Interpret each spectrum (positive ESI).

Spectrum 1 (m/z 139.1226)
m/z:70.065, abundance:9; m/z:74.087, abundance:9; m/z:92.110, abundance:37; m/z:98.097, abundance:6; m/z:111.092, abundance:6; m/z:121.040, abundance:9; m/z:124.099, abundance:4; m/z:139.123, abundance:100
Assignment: Ion formula C8H15N2+; adduct and structure open. This scan alone may not settle the call. It comes off at 6.2 min. CE 50.

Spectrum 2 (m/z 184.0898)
m/z:94.070, abundance:20; m/z:169.066, abundance:100, assignment:C7H11N3S+•; m/z:184.090, abundance:53, assignment:C8H14N3S+ (precursor)
Assignment: C8H14N3S+; most likely C8H13N3S as [M+H]+. No structure assigned. This scan alone may not settle the call. The spectrum may be mixed. It comes off at 6.2 min. CE 50.

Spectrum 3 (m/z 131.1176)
m/z:58.073, abundance:11; m/z:86.096, abundance:17, assignment:C5H12N+ loss of CH3NO; m/z:131.118, abundance:100, assignment:C6H15N2O+ (precursor)
Assignment: C6H15N2O+; most likely C6H14N2O as [M+H]+. No structure assigned. This scan alone may not settle the call. It comes off at 6.2 min. CE 50.

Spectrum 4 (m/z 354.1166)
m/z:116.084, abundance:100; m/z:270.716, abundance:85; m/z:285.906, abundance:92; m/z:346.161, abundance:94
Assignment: Ion formula C12H21KN5O5+; adduct and structure open. This ion alone may not settle the call. Much of the strong signal is not assigned to this ion. It comes off at 6.2 min. CE 50.

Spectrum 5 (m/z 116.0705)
m/z:47.909, abundance:6; m/z:65.013, abundance:7; m/z:70.065, abundance:100, assignment:C4H8N+ loss of CH2O2; m/z:116.070, abundance:19, assignment:C5H10NO2+ (precursor)
Assignment: C5H10NO2+; most likely C5H9NO2 as [M+H]+. No structure assigned. It comes off at 6.1 min. CE 50.
Candidates for C5H9NO2 [M+H]+, with the chance of each: Proline, O=C(O)C1CCCN1 (0.18) | not listed (0.82)

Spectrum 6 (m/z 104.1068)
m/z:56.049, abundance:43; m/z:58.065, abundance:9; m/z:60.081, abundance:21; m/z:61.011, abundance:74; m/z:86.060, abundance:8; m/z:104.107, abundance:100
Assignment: Ion formula C5H14NO+; adduct and structure open. The spectrum may be mixed. It comes off at 6.2 min. CE 50.

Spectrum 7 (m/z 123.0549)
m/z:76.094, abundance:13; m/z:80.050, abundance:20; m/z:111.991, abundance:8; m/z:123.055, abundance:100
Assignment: Best ion formula, uncertain: C6H7N2O+. It comes off at 6.2 min. CE 50.

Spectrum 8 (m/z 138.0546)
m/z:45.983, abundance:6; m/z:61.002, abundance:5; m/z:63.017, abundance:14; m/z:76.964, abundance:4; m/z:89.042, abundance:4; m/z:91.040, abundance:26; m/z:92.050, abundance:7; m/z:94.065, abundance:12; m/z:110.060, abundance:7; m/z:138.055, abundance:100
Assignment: Ion formula C7H8NO2+; adduct and structure open. This scan alone may not settle the call. It comes off at 6.2 min. CE 50.

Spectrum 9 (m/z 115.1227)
m/z:55.054, abundance:17, assignment:C4H7+ loss of C2H8N2; m/z:70.065, abundance:24, assignment:C4H8N+ loss of C2H7N; m/z:72.081, abundance:100, assignment:C4H10N+ loss of C2H5N; m/z:94.091, abundance:11; m/z:115.123, abundance:16, assignment:C6H15N2+ (precursor)
Assignment: C6H15N2+; most likely C6H14N2 as [M+H]+. No structure assigned. It comes off at 6.2 min. CE 50.
Candidates for C6H14N2 [M+H]+, with the chance of each: 2,4,5-trimethylimidazolidine, CC1NC(C)C(C)N1 (0.05) | 2-methyl-1,3-diazepane, CC1NCCCCN1 (0.04) | N'-ethenylbutane-1,4-diamine, C=CNCCCCN (0.04) | 2-(aziridin-1-yl)-2-methylpropan-1-amine, CC(C)(CN)N1CC1 (0.03) | not listed (0.84)

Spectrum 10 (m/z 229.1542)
m/z:58.065, abundance:10, assignment:C3H8N+; m/z:59.073, abundance:2; m/z:60.081, abundance:11, assignment:C3H10N+ protonated trimethylamine; m/z:68.049, abundance:2; m/z:70.065, abundance:56, assignment:C4H8N+ pyrrolinium (proline/pyrrolidine immonium); m/z:96.081, abundance:2, assignment:C6H10N+; m/z:98.060, abundance:1; m/z:114.055, abundance:6, assignment:C5H8NO2+; m/z:114.091, abundance:2; m/z:116.071, abundance:1; m/z:124.075, abundance:4, assignment:C7H10NO+; m/z:142.086, abundance:46, assignment:C7H12NO2+ loss of C4H9NO; m/z:170.081, abundance:2; m/z:229.154, abundance:100, assignment:C11H21N2O3+ (precursor)
Assignment: Likely Tmap, CC(C(=O)N1CCCC1C(=O)[O-])[N+](C)(C)C (C11H21N2O3, [M]+). It comes off at 6.2 min. CE 50.
Candidates for C11H20N2O3 [M]+, with the chance of each: Tmap, CC(C(=O)N1CCCC1C(=O)[O-])[N+](C)(C)C (0.70) | not listed (0.30)

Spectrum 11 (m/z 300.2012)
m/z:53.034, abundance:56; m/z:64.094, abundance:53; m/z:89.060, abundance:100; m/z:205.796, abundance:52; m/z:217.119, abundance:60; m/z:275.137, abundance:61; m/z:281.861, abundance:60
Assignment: Best ion formula, uncertain: C12H30NO7+. This scan alone may not settle the call. Much of the strong signal is not assigned to this ion. It comes off at 6.1 min. CE 50.

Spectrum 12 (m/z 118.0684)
m/z:58.065, abundance:45, assignment:C3H8N+ loss of C2H4S; m/z:59.073, abundance:100
Assignment: Best ion formula, uncertain: C5H12NS+. The spectrum may be mixed. It comes off at 6.1 min. CE 50.

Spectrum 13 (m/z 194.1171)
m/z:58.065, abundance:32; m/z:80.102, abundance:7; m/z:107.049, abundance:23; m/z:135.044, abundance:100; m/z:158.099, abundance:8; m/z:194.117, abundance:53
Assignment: Losses from the precursor: C3H9N to 135.044. Fragments with one fitting formula: 107.049 C7H7O+, 58.065 C3H8N+. No formula scored well. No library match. It comes off at 6.2 min. CE 50.

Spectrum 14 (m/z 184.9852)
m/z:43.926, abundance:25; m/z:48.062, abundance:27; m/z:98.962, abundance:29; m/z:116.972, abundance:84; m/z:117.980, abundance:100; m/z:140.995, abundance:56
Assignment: Reads as inorganic or metal-containing ion. It comes off at 6.2 min. CE 50.

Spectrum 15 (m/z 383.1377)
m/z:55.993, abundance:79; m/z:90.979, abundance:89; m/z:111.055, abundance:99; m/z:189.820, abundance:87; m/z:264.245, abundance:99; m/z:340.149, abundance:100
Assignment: Best ion formula, uncertain: C16H23N4O5S+. This scan alone may not settle the call. Much of the strong signal is not assigned to this ion. It comes off at 6.2 min. CE 50.

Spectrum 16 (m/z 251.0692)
m/z:59.049, abundance:100, assignment:C3H7O+; m/z:152.038, abundance:53, assignment:C4H10NO3S+ loss of C4H5NO2; m/z:180.032, abundance:55, assignment:C5H10NO4S+ loss of C3H5NO; m/z:251.070, abundance:98, assignment:C8H15N2O5S+ (precursor)
Assignment: Best ion formula, uncertain: C8H15N2O5S+. This scan alone may not settle the call. It comes off at 6.2 min. CE 50.

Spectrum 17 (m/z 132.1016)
m/z:44.049, abundance:10, assignment:C2H6N+ loss of C4H8O2; m/z:69.070, abundance:9, assignment:C5H9+ loss of CH5NO2; m/z:86.096, abundance:100, assignment:C5H12N+ loss of CH2O2; m/z:132.102, abundance:8, assignment:C6H14NO2+ (precursor)
Assignment: [M+H]+ of C6H13NO2; probably Leucine, CC(C)CC(N)C(=O)O or a near isomer. Likely class: Carboxylic acids and derivatives. It comes off at 6.2 min. CE 50.
Candidates for C6H13NO2 [M+H]+, with the chance of each: Leucine, CC(C)CC(N)C(=O)O (0.82) | not listed (0.18)

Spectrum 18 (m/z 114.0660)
m/z:44.049, abundance:83, assignment:C2H6N+ loss of C2H2N2O; m/z:72.081, abundance:7; m/z:86.071, abundance:7, assignment:C3H8N3+ loss of CO; m/z:114.066, abundance:100, assignment:C4H8N3O+ (precursor)
Assignment: Likely Creatinine, CN1CC(=O)NC1=N (C4H7N3O, [M+H]+). It comes off at 6.2 min. CE 50.
Candidates for C4H7N3O [M+H]+, with the chance of each: Creatinine, CN1CC(=O)NC1=N (0.87) | not listed (0.13)

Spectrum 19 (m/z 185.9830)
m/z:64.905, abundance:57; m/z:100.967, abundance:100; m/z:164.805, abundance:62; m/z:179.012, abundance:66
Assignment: Reads as inorganic or metal-containing ion. It comes off at 6.1 min. CE 50.

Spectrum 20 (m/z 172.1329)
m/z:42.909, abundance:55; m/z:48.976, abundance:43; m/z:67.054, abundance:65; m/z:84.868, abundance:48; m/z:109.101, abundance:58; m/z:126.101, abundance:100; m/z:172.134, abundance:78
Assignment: Ion formula C9H18NO2+; adduct and structure open. This scan alone may not settle the call. Much of the strong signal is not assigned to this ion. It comes off at 6.1 min. CE 50.

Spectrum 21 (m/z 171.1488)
m/z:46.065, abundance:84, assignment:C2H8N+; m/z:72.044, abundance:100, assignment:C3H6NO+ loss of C6H13N; m/z:89.071, abundance:45, assignment:C3H9N2O+ loss of C6H10; m/z:171.151, abundance:46, assignment:C9H19N2O+ (precursor)
Assignment: C9H19N2O+; most likely C9H18N2O as [M+H]+. No structure assigned. It comes off at 6.2 min. CE 50.
Candidates for C9H18N2O [M+H]+, with the chance of each: 3-Cyclohexyl-1,1-dimethylurea, CN(C)C(=O)NC1CCCCC1 (0.15) | not listed (0.85)

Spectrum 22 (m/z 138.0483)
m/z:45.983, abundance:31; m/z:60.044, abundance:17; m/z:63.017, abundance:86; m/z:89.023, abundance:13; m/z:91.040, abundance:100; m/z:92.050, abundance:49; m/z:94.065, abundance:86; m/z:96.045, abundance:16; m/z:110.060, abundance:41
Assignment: Losses from the precursor: C2H5NO2 to 63.017. No formula scored well. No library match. The spectrum may be mixed. It comes off at 6.2 min. CE 50.

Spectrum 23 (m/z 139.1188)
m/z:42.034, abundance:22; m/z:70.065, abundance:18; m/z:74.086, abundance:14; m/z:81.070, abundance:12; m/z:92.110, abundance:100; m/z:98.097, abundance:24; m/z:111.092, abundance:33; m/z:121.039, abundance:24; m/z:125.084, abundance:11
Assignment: No formula scored well. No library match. The spectrum may be mixed. It comes off at 6.2 min. CE 50.

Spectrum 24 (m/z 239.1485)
m/z:89.059, abundance:100, assignment:C4H9O2+; m/z:133.085, abundance:24, assignment:C6H13O3+; m/z:149.895, abundance:21; m/z:222.843, abundance:18
Assignment: [M+H]+ of C10H22O6; best candidate, uncertain: pentaethylene glycol, OCCOCCOCCOCCOCCO. It comes off at 6.2 min. CE 50.
Candidates for C10H22O6 [M+H]+, with the chance of each: pentaethylene glycol, OCCOCCOCCOCCOCCO (0.59) | not listed (0.41)

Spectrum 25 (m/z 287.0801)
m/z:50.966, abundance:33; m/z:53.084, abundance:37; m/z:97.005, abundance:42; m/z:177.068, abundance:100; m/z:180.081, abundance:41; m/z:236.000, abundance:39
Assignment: Best ion formula, uncertain: C9H21O6P2+. This scan alone may not settle the call. Much of the strong signal is not assigned to this ion. It comes off at 6.2 min. CE 50.

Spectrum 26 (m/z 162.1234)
m/z:84.044, abundance:100, assignment:C4H6NO+ loss of C2H10N2O; m/z:116.071, abundance:29, assignment:C5H10NO2+ loss of CH6N2; m/z:130.051, abundance:29; m/z:144.158, abundance:22; m/z:151.033, abundance:21
Assignment: Ion formula C6H16N3O2+; adduct and structure open. This scan alone may not settle the call. It comes off at 6.2 min. CE 50.
Candidates for C6H15N3O2 [M+H]+, with the chance of each: 2-amino-5-(aminomethylamino)pentanoic acid, NCNCCCC(N)C(=O)O (0.19) | 2-amino-4-(2-aminoethylamino)butanoic acid, NCCNCCC(N)C(=O)O (0.03) | not listed (0.78)

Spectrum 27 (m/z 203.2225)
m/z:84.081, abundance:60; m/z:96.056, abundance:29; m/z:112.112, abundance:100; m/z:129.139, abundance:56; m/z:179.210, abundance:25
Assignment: C10H27N4+; most likely C10H26N4 as [M+H]+. No structure assigned. It comes off at 6.2 min. CE 50.

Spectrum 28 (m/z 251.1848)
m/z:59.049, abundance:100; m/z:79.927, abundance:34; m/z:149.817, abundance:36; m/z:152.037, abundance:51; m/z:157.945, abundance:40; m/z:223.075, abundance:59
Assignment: Best ion formula, uncertain: C12H27O5+. Much of the strong signal is not assigned to this ion. The spectrum may be mixed. It comes off at 6.2 min. CE 50.

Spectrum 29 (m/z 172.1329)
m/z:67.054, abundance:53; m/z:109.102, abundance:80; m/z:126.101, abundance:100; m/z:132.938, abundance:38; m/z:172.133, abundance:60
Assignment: Ion formula C9H18NO2+; adduct and structure open. It comes off at 6.2 min. CE 50.

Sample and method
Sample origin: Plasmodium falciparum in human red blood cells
Mass spectrometer: Thermo Orbitrap Exploris 240
Health: infected
Time: 12 h
Material: red blood cells
Dose: 41 µM
Strain: PfD7-GFP
Sample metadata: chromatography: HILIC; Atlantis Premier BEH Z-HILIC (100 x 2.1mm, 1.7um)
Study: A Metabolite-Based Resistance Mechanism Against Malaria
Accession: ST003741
